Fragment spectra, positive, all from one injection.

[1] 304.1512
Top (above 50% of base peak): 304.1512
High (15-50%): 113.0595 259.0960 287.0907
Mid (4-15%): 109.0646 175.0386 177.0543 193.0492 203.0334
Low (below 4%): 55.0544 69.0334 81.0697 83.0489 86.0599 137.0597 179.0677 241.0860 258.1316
Tentative composition C15H23NNaO4+. This ion alone may not settle the call. Elutes at 3.3 min.

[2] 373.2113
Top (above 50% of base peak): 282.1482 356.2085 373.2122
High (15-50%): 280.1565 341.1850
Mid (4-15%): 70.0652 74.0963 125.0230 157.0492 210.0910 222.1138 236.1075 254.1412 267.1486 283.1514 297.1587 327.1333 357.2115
Mass differences fit CH4O to 341.1850, C3H9NO2 to 282.1482. Small ions: 157.0492 C7H9O4+, 125.0230 C6H5O3+, 74.0963 C4H12N+, 70.0652 C4H8N+. Candidate ion formulas, none certain: C21H29N2O4+, score 0.49. Elutes at 3.4 min.

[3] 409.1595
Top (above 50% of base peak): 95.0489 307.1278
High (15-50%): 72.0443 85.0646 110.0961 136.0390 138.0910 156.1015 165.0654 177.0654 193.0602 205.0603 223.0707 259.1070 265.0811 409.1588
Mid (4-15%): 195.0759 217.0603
C19H25N2O8+; most likely C19H24N2O8 as [M+H]+. No structure assigned. Estimated probability 0.79. Elutes at 3.4 min.
Assigned peaks: 72.0443: C3H6NO+; 85.0646: C5H9O+; 95.0489: C6H7O+; 110.0961: C7H12N+; 136.0390: C7H6NO2+; 138.0910: C8H12NO+; 156.1015: C8H14NO2+; 165.0654: C8H9N2O2+; 177.0654: C9H9N2O2+; 193.0602: C9H9N2O3+; 195.0759: C9H11N2O3+; 205.0603: C10H9N2O3+; 217.0603: C11H9N2O3+; 223.0707: C10H11N2O4+; 259.1070: C14H15N2O3+; 265.0811: C12H13N2O5+; 307.1278: C15H19N2O5+; 409.1588: C19H25N2O8+ (precursor)

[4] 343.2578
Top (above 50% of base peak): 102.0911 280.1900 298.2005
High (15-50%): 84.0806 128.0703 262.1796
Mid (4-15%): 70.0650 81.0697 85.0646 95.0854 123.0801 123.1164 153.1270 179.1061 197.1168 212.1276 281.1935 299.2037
Tentative composition C18H35N2O4+. Estimated probability 0.76. Elutes at 3.4 min.
Assigned peaks: 70.0650: C4H8N+; 81.0697: C6H9+; 84.0806: C5H10N+; 85.0646: C5H9O+; 95.0854: C7H11+; 102.0911: C5H12NO+; 123.0801: C8H11O+; 123.1164: C9H15+; 128.0703: C6H10NO2+; 153.1270: C10H17O+; 179.1061: C11H15O2+; 197.1168: C11H17O3+; 212.1276: C11H18NO3+; 262.1796: C16H24NO2+ (loss of C2H11NO2); 280.1900: C16H26NO3+ (loss of C2H9NO); 298.2005: C16H28NO4+ (loss of C2H7N)

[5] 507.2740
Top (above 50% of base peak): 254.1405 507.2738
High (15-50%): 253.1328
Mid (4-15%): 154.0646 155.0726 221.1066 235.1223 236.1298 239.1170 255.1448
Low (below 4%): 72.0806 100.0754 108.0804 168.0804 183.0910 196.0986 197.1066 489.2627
Tentative composition C32H35N4O2+. Estimated probability 0.78. Elutes at 3.4 min.
Assigned peaks: 154.0646: C11H8N+; 221.1066: C15H13N2+; 235.1223: C16H15N2+; 239.1170: C15H15N2O+; 253.1328: C16H17N2O+; 254.1405: C16H18N2O+•; 507.2738: C32H35N4O2+ (precursor)

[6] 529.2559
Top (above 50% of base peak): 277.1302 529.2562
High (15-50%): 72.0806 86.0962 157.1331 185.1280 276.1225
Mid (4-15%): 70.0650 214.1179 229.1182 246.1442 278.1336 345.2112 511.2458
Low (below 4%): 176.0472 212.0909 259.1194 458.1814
Tentative composition C32H34N4NaO2+. This ion alone may not settle the call. Estimated probability 0.77. Elutes at 3.4 min.
Assigned peaks: 70.0650: C4H8N+; 72.0806: C4H10N+; 86.0962: C5H12N+; 157.1331: C8H17N2O+; 176.0472: C11H7NNa+; 185.1280: C9H17N2O2+; 214.1179: C10H15N4Na+•; 246.1442: C11H19N4NaO+•; 259.1194: C16H16N2Na+; 276.1225: C16H17N2NaO+•; 277.1302: C16H18N2NaO+; 458.1814: C28H25N3NaO2+ (loss of C4H9N); 511.2458: C32H32N4NaO+ (loss of H2O); 529.2562: C32H34N4NaO2+ (precursor)

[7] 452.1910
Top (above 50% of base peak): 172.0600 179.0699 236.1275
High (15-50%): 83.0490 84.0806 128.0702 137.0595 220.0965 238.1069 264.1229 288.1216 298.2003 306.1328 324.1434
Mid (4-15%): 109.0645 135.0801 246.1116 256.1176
Tentative composition C22H30NO9+. This ion alone may not settle the call. Estimated probability 0.66. Elutes at 3.4 min.
Assigned peaks: 83.0490: C5H7O+; 84.0806: C5H10N+; 109.0645: C7H9O+; 128.0702: C6H10NO2+; 135.0801: C9H11O+; 137.0595: C8H9O2+; 172.0600: C7H10NO4+; 179.0699: C10H11O3+; 220.0965: C12H14NO3+; 236.1275: C13H18NO3+; 238.1069: C12H16NO4+; 246.1116: C14H16NO3+; 256.1176: C12H18NO5+; 264.1229: C14H18NO4+; 288.1216: C16H18NO4+; 306.1328: C16H20NO5+; 324.1434: C16H22NO6+

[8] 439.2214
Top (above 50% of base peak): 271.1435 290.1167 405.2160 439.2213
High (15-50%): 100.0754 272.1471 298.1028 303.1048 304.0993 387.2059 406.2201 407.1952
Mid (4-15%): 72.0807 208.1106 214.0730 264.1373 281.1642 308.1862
Tentative composition C25H31N2O5+. Elutes at 3.5 min.

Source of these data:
Species named by the depositors: Alternaria
Mass spectrometer: Q Exactive
Sample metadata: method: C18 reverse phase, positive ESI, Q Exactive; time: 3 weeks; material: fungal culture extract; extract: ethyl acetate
Title: Chemical and Genetic Fungal Diversity
Tags: LCMS, ALTERNARIA
MassIVE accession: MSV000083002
